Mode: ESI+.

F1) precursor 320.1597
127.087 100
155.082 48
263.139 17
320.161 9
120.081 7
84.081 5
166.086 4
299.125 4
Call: Likely Gly-Pro-Phe, NCC(=O)N1CCCC1C(=O)NC(Cc1ccccc1)C(=O)O or a close isomer (C16H21N3O4, [M+H]+). Likely class: Polypeptides. Estimated probability 0.73. Retention 1.9 min.
Ranked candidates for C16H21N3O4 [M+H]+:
- Gly-Pro-Phe, NCC(=O)N1CCCC1C(=O)NC(Cc1ccccc1)C(=O)O, p=73%
- other, p=27%
Peak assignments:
- 84.081 C5H10N+
- 120.081 C8H10N+
- 127.087 C6H11N2O+
- 155.082 C7H11N2O2+
- 166.086 C9H12NO2+
- 263.139 C14H19N2O3+
- 320.161 C16H22N3O4+ precursor

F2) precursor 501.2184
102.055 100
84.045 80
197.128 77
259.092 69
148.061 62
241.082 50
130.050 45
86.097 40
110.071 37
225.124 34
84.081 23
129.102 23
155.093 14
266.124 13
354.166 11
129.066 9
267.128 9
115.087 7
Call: Likely formula C21H32N4O10 ([M+H]+, ion C21H33N4O10+). Estimated probability 0.86. Retention 1.9 min.
Ranked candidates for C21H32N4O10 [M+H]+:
- CC(C)CC(NC(=O)C1CCC(=O)N1)C(=O)NC(CCC(=O)O)C(=O)NC(CCC(=O)O)C(=O)O (in silico), p=13%
- CCC(C)C(NC(=O)C1CCC(=O)N1)C(=O)NC(CCC(=O)O)C(=O)NC(CCC(=O)O)C(=O)O (in silico), p=5%
- other, p=82%
Peak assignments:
- 84.045 C4H6NO+
- 84.081 C5H10N+
- 86.097 C5H12N+
- 102.055 C4H8NO2+
- 110.071 C5H8N3+
- 115.087 C5H11N2O+
- 129.066 C5H9N2O2+
- 129.102 C6H13N2O+
- 130.050 C5H8NO3+
- 148.061 C5H10NO4+
- 155.093 C6H11N4O+
- 197.128 C10H17N2O2+
- 225.124 C11H17N2O3+
- 241.082 C10H13N2O5+
- 259.092 C10H15N2O6+
- 266.124 C10H20NO7+
- 354.166 C16H24N3O6+

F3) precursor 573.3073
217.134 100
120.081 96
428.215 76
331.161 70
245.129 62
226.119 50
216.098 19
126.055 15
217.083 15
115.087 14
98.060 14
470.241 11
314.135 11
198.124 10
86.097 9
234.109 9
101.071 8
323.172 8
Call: By mass alone: 126.055 C6H8NO2+, 120.081 C8H10N+, 115.087 C5H11N2O+, 101.071 C4H9N2O+, 98.060 C5H8NO+, 86.097 C5H12N+. Tentative formulas, best first: C25H45N6O7S+ (score 0.13, explains 97%). Retention 1.9 min.

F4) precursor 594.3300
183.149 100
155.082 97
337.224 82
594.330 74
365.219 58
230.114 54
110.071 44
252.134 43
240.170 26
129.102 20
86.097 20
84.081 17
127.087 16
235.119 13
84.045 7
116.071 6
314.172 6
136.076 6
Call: By mass alone: 155.082 C7H11N2O2+, 136.076 C8H10NO+, 129.102 C6H13N2O+, 127.087 C6H11N2O+, 116.071 C5H10NO2+, 110.071 C5H8N3+, 86.097 C5H12N+, 84.081 C5H10N+, 84.045 C4H6NO+. Retention 1.9 min.

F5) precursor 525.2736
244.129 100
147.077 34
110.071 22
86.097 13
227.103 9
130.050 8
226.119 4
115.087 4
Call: By mass alone: 147.077 C5H11N2O3+, 130.050 C5H8NO3+, 110.071 C5H8N3+, 86.097 C5H12N+. Retention 1.9 min.

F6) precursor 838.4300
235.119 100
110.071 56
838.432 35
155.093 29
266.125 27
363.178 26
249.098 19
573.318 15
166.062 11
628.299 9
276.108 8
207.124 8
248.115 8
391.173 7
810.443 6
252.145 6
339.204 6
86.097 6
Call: By mass alone: 155.093 C6H11N4O+, 110.071 C5H8N3+, 86.097 C5H12N+. Retention 1.9 min.

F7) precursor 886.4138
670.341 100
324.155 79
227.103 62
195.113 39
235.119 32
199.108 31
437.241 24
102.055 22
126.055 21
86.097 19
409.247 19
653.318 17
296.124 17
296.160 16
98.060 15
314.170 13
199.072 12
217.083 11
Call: By mass alone: 126.055 C6H8NO2+, 102.055 C4H8NO2+, 98.060 C5H8NO+, 86.097 C5H12N+. Retention 1.9 min.

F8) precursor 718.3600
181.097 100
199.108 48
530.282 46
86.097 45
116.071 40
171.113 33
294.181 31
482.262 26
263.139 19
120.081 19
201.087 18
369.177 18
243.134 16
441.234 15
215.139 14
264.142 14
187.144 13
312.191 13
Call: Likely formula C30H51N7O13 ([M+H]+, ion C30H52N7O13+). Estimated probability 0.80. Retention 1.9 min.
Peak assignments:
- 86.097 C5H12N+
- 116.071 C5H10NO2+
- 120.081 C8H10N+
- 171.113 C8H15N2O2+
- 181.097 C9H13N2O2+
- 187.144 C9H19N2O2+
- 199.108 C9H15N2O3+
- 201.087 C8H13N2O4+
- 215.139 C10H19N2O3+
- 243.134 C11H19N2O4+
- 263.139 C14H19N2O3+
- 264.142 C7H18N7O4+
- 294.181 C15H24N3O3+
- 312.191 C13H24N6O3+•

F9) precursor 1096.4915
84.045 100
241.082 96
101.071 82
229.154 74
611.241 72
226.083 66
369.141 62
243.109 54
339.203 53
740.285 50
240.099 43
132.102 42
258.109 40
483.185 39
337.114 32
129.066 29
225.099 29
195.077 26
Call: By mass alone: 132.102 C6H14NO2+, 129.066 C5H9N2O2+, 101.071 C4H9N2O+, 84.045 C4H6NO+. Retention 2.0 min.

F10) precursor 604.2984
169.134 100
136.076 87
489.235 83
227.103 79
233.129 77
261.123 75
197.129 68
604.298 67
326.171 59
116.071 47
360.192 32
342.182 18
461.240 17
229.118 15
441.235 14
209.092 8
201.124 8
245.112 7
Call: Likely beta-casochemotide-1, CC(C)C(NC(=O)C1CCCN1C(=O)C(N)Cc1ccc(O)cc1)C(=O)NC(CCC(=O)O)C(=O)N1CCCC1C(=O)O or a close isomer (C29H41N5O9, [M+H]+). Likely class: Polypeptides. Estimated probability 0.79. Retention 2.0 min.
Ranked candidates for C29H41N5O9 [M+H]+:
- beta-casochemotide-1, CC(C)C(NC(=O)C1CCCN1C(=O)C(N)Cc1ccc(O)cc1)C(=O)NC(CCC(=O)O)C(=O)N1CCCC1C(=O)O, p=79%
- other, p=21%
Peak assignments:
- 116.071 C5H10NO2+
- 136.076 C8H10NO+
- 169.134 C9H17N2O+
- 197.129 C10H17N2O2+
- 201.124 C9H17N2O3+
- 209.092 C10H13N2O3+
- 227.103 C10H15N2O4+
- 229.118 C10H17N2O4+
- 233.129 C13H17N2O2+
- 261.123 C14H17N2O3+
- 326.171 C15H24N3O5+
- 342.182 C19H24N3O3+
- 360.192 C19H26N3O4+
- 441.235 C20H33N4O7+
- 461.240 C23H33N4O6+
- 489.235 C24H33N4O7+
- 604.298 C29H42N5O9+ precursor

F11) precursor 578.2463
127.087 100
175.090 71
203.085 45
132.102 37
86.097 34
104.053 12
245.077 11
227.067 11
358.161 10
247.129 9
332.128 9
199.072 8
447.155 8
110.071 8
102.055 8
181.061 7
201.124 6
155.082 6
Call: By mass alone: 155.082 C7H11N2O2+, 132.102 C6H14NO2+, 127.087 C6H11N2O+, 110.071 C5H8N3+, 102.055 C4H8NO2+, 86.097 C5H12N+. Retention 2.0 min.

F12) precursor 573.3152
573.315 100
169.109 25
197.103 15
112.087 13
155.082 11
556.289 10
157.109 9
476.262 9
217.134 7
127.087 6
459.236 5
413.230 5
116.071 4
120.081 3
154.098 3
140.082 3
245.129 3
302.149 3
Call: [M+H]+ of C27H40N8O6; a weak lead is NC(N)=NCCCC(N)C(=O)NCC(=O)N1CCCC1C(=O)NC(Cc1ccccc1)C(=O)N1CCCC1C(=O)O or something close to it. Likely class: Polypeptides. Estimated probability 0.52. Retention 2.0 min.
Ranked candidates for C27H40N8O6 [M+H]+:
- NC(N)=NCCCC(N)C(=O)NCC(=O)N1CCCC1C(=O)NC(Cc1ccccc1)C(=O)N1CCCC1C(=O)O, p=14%
- other, p=86%
Peak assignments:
- 112.087 C5H10N3+
- 116.071 C5H10NO2+
- 120.081 C8H10N+
- 127.087 C6H11N2O+
- 140.082 C6H10N3O+
- 154.098 C7H12N3O+
- 155.082 C7H11N2O2+
- 157.109 C6H13N4O+
- 169.109 C7H13N4O+
- 197.103 C8H13N4O2+
- 217.134 C13H17N2O+
- 245.129 C14H17N2O2+
- 302.149 C14H18N6O2+•
- 413.230 C21H29N6O3+
- 459.236 C22H31N6O5+
- 476.262 C22H34N7O5+
- 556.289 C27H38N7O6+
- 573.315 C27H41N8O6+ precursor

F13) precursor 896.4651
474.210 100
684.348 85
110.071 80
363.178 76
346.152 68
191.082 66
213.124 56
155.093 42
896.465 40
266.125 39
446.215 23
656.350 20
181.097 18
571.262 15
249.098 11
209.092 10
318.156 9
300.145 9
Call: By mass alone: 155.093 C6H11N4O+, 110.071 C5H8N3+. Retention 2.0 min.

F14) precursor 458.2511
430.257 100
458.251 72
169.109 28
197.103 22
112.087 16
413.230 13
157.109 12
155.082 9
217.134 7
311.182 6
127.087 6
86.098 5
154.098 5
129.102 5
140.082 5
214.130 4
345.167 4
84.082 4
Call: Likely formula C22H31N7O4 ([M+H]+, ion C22H32N7O4+). Estimated probability 0.79. Retention 2.0 min.
Peak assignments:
- 112.087 C5H10N3+
- 127.087 C6H11N2O+
- 129.102 C6H13N2O+
- 140.082 C6H10N3O+
- 154.098 C7H12N3O+
- 155.082 C7H11N2O2+
- 157.109 C6H13N4O+
- 169.109 C7H13N4O+
- 197.103 C8H13N4O2+
- 214.130 C8H16N5O2+
- 217.134 C13H17N2O+
- 311.182 C13H23N6O3+
- 345.167 C16H21N6O3+
- 413.230 C21H29N6O3+
- 430.257 C21H32N7O3+
- 458.251 C22H32N7O4+ precursor

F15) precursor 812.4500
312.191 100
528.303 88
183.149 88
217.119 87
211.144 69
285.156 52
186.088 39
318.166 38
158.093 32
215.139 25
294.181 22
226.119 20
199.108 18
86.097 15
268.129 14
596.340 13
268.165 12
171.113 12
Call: Likely formula C36H61N9O12 ([M+H]+, ion C36H62N9O12+). Likely class: Polypeptides. Estimated probability 0.83. Retention 2.0 min.
Peak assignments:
- 86.097 C5H12N+
- 158.093 C6H12N3O2+
- 171.113 C8H15N2O2+
- 183.149 C10H19N2O+
- 186.088 C7H12N3O3+
- 199.108 C9H15N2O3+
- 211.144 C11H19N2O2+
- 215.139 C10H19N2O3+
- 217.119 C9H17N2O4+
- 226.119 C10H16N3O3+
- 268.129 C12H18N3O4+
- 268.165 C13H22N3O3+
- 294.181 C15H24N3O3+
- 312.191 C15H26N3O4+
- 318.166 C13H24N3O6+

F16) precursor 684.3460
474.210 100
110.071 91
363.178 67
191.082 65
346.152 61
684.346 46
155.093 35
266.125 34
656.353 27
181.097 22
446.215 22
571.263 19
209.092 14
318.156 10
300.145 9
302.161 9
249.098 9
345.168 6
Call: Ion formula probably C32H46N9O8+. Estimated probability 0.64. Retention 2.0 min.
Peak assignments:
- 110.071 C5H8N3+
- 155.093 C6H11N4O+
- 181.097 C9H13N2O2+
- 191.082 C10H11N2O2+
- 209.092 C10H13N2O3+
- 266.125 C11H16N5O3+
- 302.161 C15H20N5O2+
- 345.168 C16H21N6O3+
- 346.152 C16H20N5O4+
- 363.178 C16H23N6O4+
- 446.215 C20H28N7O5+
- 474.210 C21H28N7O6+
- 571.263 C26H35N8O7+
- 656.353 C31H46N9O7+
- 684.346 C32H46N9O8+ precursor

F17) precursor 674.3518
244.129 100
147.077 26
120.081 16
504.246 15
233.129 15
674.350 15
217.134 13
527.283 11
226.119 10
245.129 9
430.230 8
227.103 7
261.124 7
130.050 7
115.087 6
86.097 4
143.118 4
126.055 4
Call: [M+H]+ of C32H47N7O9; a weak lead is CC(N)C(=O)NC(C(=O)N1CCCC1C(=O)NC(Cc1ccc(O)cc1)C(=O)N1CCCC1C(=O)NC(CCC(N)=O)C(=O)O)C(C)C or something close to it. Estimated probability 0.50. Retention 2.0 min.
Peak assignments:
- 115.087 C5H11N2O+
- 120.081 C8H10N+
- 130.050 C5H8NO3+
- 147.077 C5H11N2O3+
- 217.134 C13H17N2O+
- 226.119 C10H16N3O3+
- 227.103 C10H15N2O4+
- 233.129 C13H17N2O2+
- 244.129 C10H18N3O4+
- 245.129 C14H17N2O2+
- 261.124 C14H17N2O3+
- 430.230 C18H32N5O7+
- 504.246 C24H34N5O7+
- 527.283 C23H39N6O8+
- 674.350 C32H48N7O9+ precursor

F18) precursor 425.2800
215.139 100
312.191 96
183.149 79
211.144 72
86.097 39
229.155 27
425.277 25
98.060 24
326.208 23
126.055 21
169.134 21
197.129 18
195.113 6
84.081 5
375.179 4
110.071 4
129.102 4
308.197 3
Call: By mass alone: 169.134 C9H17N2O+, 126.055 C6H8NO2+, 98.060 C5H8NO+, 86.097 C5H12N+. Retention 2.1 min.

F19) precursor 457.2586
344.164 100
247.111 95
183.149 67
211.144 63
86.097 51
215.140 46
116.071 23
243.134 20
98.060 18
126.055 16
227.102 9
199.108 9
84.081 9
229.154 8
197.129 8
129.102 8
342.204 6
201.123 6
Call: By mass alone: 129.102 C6H13N2O+, 126.055 C6H8NO2+, 116.071 C5H10NO2+, 98.060 C5H8NO+, 86.097 C5H12N+, 84.081 C5H10N+. Retention 2.1 min.

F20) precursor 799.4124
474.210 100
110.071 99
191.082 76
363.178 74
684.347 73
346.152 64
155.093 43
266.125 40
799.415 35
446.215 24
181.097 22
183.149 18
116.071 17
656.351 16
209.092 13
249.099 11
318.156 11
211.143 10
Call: By mass alone: 155.093 C6H11N4O+, 116.071 C5H10NO2+, 110.071 C5H8N3+. Retention 2.1 min.

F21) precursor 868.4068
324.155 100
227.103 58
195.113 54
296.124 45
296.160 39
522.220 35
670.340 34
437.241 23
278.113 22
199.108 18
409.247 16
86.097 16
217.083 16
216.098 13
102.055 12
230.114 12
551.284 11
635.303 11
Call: Likely formula C37H57N9O15 ([M+H]+, ion C37H58N9O15+). Estimated probability 0.81. Retention 2.1 min.
Peak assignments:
- 86.097 C5H12N+
- 102.055 C4H8NO2+
- 195.113 C10H15N2O2+
- 199.108 C9H15N2O3+
- 216.098 C8H14N3O4+
- 227.103 C10H15N2O4+
- 230.114 C9H16N3O4+
- 278.113 C13H16N3O4+
- 296.124 C13H18N3O5+
- 296.160 C14H22N3O4+
- 324.155 C15H22N3O5+
- 409.247 C21H29N8O+
- 551.284 C25H39N6O8+

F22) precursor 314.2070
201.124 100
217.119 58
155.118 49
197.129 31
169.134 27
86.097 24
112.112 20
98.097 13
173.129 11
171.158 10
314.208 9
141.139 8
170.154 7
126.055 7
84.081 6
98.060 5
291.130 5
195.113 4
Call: Likely formula C15H27N3O4 ([M+H]+, ion C15H28N3O4+). Estimated probability 0.75. Retention 2.1 min.
Ranked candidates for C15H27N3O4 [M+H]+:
- CC(C)CC(N)C(=O)N1CCC(C(=O)NC(C)C(=O)O)CC1, p=11%
- other, p=89%
Peak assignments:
- 84.081 C5H10N+
- 86.097 C5H12N+
- 98.060 C5H8NO+
- 98.097 C6H12N+
- 112.112 C7H14N+
- 126.055 C6H8NO2+
- 141.139 C8H17N2+
- 155.118 C8H15N2O+
- 169.134 C9H17N2O+
- 170.154 C10H20NO+
- 173.129 C8H17N2O2+
- 195.113 C10H15N2O2+
- 197.129 C10H17N2O2+
- 201.124 C9H17N2O3+
- 217.119 C9H17N2O4+
- 314.208 C15H28N3O4+ precursor

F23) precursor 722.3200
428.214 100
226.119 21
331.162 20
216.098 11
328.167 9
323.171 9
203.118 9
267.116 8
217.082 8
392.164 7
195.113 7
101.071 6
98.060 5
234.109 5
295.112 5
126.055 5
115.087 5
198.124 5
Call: Ion formula probably C32H48N7O10S+. Estimated probability 0.67. Retention 2.1 min.
Ranked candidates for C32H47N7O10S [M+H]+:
- CS(=O)CCC(N)C(=O)NC(Cc1ccccc1)C(=O)N1CCCC1C(=O)N1CCCC1C(=O)NC(CCC(N)=O)C(=O)NC(CO)C(=O)O (in silico), p=10%
- other, p=90%
Peak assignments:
- 98.060 C5H8NO+
- 101.071 C4H9N2O+
- 115.087 C5H11N2O+
- 126.055 C6H8NO2+
- 195.113 C10H15N2O2+
- 198.124 C9H16N3O2+
- 203.118 C12H15N2O+
- 216.098 C8H14N3O4+
- 217.082 C8H13N2O5+
- 226.119 C10H16N3O3+
- 267.116 C13H19N2O2S+
- 328.167 C18H22N3O3+
- 331.162 C13H23N4O6+
- 428.214 C18H30N5O7+

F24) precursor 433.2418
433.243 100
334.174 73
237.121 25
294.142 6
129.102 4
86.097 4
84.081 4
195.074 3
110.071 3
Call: Likely formula C20H34N4O5 ([M+Na]+, ion C20H34N4NaO5+). Estimated probability 0.90. Retention 2.1 min.
Peak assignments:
- 84.081 C5H10N+
- 86.097 C5H12N+
- 129.102 C6H13N2O+
- 237.121 C10H18N2NaO3+
- 334.174 C15H25N3NaO4+
- 433.243 C20H34N4NaO5+ precursor

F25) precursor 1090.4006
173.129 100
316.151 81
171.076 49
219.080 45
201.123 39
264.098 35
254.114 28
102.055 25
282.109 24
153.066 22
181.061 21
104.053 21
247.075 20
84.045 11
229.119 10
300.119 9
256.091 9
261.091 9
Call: By mass alone: 173.129 C8H17N2O2+, 171.076 C7H11N2O3+, 153.066 C7H9N2O2+, 102.055 C4H8NO2+, 84.045 C4H6NO+. Retention 2.1 min.

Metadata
Species: Bacillus subtilis
Acquired on: Q Exactive
Study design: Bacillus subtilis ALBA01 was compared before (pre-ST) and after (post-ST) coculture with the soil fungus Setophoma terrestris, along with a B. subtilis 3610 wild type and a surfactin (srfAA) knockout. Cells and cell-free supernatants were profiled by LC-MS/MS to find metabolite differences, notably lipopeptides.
Medium: LB
Project: Bacilus subtilis fungus interaction II
Keywords: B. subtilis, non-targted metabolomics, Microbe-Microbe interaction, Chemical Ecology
